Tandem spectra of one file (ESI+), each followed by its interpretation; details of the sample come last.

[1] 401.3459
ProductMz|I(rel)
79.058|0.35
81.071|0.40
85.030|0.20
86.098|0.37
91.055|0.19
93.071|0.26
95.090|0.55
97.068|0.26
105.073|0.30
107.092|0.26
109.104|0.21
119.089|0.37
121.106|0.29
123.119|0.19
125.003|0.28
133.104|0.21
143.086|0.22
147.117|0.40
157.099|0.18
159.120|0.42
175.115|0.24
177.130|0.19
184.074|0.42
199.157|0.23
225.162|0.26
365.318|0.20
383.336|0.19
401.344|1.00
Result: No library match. Formula: undetermined. Neutral losses: H2O to 383.336. Small ions: 93.071 C7H9+, 86.098 C5H12N+, 85.030 C4H5O2+, 81.071 C6H9+. Retention time: 4.4 min.

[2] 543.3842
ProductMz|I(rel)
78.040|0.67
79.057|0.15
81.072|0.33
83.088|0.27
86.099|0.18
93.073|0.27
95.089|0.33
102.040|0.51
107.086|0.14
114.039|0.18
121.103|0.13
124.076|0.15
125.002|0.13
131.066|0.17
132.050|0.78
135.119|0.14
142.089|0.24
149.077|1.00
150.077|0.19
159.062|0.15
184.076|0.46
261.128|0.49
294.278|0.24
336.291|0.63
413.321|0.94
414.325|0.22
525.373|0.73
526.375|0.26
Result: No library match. Formula: undetermined. Neutral losses: H2O to 525.373. Small ions: 135.119 C10H15+, 121.103 C9H13+, 107.086 C8H11+. Retention time: 4.0 min.

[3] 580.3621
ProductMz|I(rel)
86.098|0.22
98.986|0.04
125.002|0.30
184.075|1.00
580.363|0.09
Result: Likely formula C28H54NO9P ([M+H]+, ion C28H55NO9P+). Confidence 0.90. Retention time: 4.5 min.
Peak formulas, by exact mass: 86.098 C5H12N+; 580.363 precursor

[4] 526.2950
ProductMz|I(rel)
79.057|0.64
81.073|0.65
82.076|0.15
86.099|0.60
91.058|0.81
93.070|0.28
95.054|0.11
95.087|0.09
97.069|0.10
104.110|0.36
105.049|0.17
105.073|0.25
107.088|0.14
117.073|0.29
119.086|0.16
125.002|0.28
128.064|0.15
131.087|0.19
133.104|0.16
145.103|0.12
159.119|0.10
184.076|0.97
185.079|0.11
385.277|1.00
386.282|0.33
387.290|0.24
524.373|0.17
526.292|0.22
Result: The ion is C27H45NO7P+. This scan alone may not settle the call. Much of the strong signal is not assigned to this ion. Retention time: 4.1 min.

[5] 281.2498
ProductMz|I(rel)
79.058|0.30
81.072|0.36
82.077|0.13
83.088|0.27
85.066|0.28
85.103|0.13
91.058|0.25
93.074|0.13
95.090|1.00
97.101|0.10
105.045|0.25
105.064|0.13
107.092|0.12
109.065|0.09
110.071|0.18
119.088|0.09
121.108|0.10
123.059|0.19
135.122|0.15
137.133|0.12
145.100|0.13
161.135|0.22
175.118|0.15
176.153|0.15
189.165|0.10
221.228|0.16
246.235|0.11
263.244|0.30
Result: Ion formula probably C18H33O2+. Much of the strong signal is not assigned to this ion. Retention time: 4.0 min.

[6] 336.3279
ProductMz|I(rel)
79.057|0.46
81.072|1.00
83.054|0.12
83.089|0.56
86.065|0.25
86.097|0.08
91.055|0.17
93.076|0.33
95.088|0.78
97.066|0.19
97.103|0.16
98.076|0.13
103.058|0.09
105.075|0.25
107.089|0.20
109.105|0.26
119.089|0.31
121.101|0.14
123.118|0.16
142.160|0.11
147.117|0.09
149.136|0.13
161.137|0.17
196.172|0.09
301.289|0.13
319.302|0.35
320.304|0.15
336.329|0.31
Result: The ion is C22H42NO+. This scan alone may not settle the call. Much of the strong signal is not assigned to this ion. Retention time: 4.4 min.

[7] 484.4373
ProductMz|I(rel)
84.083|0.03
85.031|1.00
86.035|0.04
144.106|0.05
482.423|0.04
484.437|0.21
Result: The ion is C29H58NO4+. This scan alone may not settle the call. Much of the strong signal is not assigned to this ion. Retention time: 4.4 min.

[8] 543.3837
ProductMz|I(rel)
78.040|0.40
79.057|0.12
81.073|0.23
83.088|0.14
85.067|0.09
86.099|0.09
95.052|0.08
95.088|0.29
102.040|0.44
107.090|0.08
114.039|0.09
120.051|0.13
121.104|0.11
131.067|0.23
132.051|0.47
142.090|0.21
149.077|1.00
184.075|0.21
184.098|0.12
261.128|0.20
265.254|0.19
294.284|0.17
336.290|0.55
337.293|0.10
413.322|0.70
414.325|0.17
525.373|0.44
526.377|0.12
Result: Ion formula probably C29H55N2O5S+. This scan alone may not settle the call. Retention time: 3.9 min.

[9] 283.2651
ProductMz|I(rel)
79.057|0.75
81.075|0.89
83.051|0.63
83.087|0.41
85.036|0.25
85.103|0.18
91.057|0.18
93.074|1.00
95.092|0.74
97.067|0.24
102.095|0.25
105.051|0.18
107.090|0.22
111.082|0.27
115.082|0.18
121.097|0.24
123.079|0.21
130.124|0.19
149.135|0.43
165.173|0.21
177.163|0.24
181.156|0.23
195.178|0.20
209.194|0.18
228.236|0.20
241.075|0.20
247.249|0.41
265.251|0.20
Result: Ion formula probably C18H35O2+. Much of the strong signal is not assigned to this ion. Retention time: 4.3 min.

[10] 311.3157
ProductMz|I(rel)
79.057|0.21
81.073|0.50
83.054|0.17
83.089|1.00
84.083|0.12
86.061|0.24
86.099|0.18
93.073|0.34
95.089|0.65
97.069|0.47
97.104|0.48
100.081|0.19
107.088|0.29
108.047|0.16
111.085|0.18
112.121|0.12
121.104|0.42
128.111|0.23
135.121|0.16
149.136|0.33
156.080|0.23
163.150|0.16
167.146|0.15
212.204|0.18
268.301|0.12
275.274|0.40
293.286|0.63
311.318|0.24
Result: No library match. Formula: undetermined. Small ions: 86.061 C4H8NO+. Retention time: 4.3 min.

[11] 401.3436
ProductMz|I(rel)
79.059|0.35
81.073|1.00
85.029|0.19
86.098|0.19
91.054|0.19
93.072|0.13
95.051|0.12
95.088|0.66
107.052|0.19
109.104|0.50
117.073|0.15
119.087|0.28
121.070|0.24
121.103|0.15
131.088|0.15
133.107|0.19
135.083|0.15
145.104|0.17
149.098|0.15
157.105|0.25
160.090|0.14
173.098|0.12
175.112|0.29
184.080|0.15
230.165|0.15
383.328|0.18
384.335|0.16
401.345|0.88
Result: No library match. Formula: undetermined. Small ions: 95.051 C6H7O+, 86.098 C5H12N+. Possible markers: 86.098 (leucine or isoleucine immonium). Retention time: 4.4 min.

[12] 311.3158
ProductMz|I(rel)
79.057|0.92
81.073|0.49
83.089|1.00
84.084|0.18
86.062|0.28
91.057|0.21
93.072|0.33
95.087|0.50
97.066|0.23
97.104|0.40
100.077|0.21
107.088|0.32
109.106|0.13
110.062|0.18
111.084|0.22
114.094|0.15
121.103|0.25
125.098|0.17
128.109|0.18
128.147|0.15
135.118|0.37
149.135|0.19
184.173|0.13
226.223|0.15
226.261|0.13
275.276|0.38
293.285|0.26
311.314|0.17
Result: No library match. Formula: undetermined. Small ions: 110.062 C6H8NO+, 95.087 C7H11+, 86.062 C4H8NO+. Retention time: 4.3 min.

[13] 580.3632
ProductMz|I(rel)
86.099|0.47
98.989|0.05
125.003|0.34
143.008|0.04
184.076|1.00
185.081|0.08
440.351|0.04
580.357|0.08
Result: Likely formula C28H54NO9P ([M+H]+, ion C28H55NO9P+). Class: Glycerophospholipids. Confidence 0.90. Retention time: 4.5 min.

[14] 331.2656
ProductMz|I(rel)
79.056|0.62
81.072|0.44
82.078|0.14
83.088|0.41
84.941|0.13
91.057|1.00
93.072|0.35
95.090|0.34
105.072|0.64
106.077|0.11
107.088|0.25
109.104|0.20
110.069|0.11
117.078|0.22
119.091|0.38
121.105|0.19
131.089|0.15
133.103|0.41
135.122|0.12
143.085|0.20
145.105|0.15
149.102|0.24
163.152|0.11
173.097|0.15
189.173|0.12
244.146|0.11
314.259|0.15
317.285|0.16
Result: Ion formula probably C22H35O2+. Much of the strong signal is not assigned to this ion. Retention time: 4.1 min.

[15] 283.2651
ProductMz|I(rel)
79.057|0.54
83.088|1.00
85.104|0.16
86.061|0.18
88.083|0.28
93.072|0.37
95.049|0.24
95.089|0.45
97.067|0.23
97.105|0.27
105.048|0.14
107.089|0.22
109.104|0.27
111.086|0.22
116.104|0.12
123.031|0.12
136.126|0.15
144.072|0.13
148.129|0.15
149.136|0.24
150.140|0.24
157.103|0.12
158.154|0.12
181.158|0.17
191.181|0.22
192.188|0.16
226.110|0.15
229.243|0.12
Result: Ion formula probably C18H35O2+. Much of the strong signal is not assigned to this ion. Retention time: 4.2 min.

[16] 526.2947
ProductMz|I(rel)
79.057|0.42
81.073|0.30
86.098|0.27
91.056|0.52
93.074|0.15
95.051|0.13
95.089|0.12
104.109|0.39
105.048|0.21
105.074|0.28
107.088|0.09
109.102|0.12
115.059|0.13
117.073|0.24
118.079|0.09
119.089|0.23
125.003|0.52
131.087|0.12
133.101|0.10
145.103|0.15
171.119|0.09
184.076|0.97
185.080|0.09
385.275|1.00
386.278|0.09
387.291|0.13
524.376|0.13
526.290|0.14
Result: Ion formula probably C27H45NO7P+. Confidence 0.52. Retention time: 4.2 min.
Peak formulas, by exact mass: 86.098 C5H12N+; 95.051 C6H7O+; 104.109 C5H14NO+; 109.102 C8H13+; 131.087 C10H11+; 133.101 C10H13+; 145.103 C11H13+; 385.275 C25H37O3+; 387.291 C25H39O3+; 526.290 precursor

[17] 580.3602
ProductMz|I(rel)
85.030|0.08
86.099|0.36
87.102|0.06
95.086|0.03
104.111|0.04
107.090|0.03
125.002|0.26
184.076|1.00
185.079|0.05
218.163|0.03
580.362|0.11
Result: Likely formula C28H54NO9P ([M+H]+, ion C28H55NO9P+). Confidence 0.89. Retention time: 4.5 min.
Peak formulas, by exact mass: 85.030 C4H5O2+; 580.362 precursor

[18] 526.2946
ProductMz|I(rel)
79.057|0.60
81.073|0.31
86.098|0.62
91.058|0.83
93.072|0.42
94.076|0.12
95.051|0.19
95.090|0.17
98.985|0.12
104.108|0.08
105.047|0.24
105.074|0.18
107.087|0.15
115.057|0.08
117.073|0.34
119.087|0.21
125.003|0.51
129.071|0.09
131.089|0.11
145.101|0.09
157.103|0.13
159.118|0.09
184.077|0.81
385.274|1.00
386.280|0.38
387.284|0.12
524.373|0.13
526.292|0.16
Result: Ion formula probably C27H45NO7P+. Confidence 0.52. Retention time: 4.2 min.
Peak formulas, by exact mass: 86.098 C5H12N+; 95.051 C6H7O+; 98.985 H4O4P+; 104.108 C5H14NO+; 107.087 C8H11+; 119.087 C9H11+; 129.071 C10H9+; 145.101 C11H13+; 159.118 C12H15+; 385.274 C25H37O3+; 526.292 precursor

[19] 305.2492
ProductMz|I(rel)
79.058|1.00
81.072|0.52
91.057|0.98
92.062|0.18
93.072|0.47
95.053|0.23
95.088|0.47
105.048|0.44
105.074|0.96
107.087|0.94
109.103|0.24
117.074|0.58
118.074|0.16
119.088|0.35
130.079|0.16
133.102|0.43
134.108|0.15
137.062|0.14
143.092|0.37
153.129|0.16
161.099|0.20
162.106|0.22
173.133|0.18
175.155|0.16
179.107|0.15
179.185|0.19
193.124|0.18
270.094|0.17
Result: The ion is C20H33O2+. Much of the strong signal is not assigned to this ion. Retention time: 3.9 min.

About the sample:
Sample origin: Mus musculus
MS platform: maXis
Study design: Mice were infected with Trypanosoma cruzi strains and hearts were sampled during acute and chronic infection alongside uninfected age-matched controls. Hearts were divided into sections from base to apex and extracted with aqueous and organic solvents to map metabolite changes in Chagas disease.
Material: heart tissue
Health: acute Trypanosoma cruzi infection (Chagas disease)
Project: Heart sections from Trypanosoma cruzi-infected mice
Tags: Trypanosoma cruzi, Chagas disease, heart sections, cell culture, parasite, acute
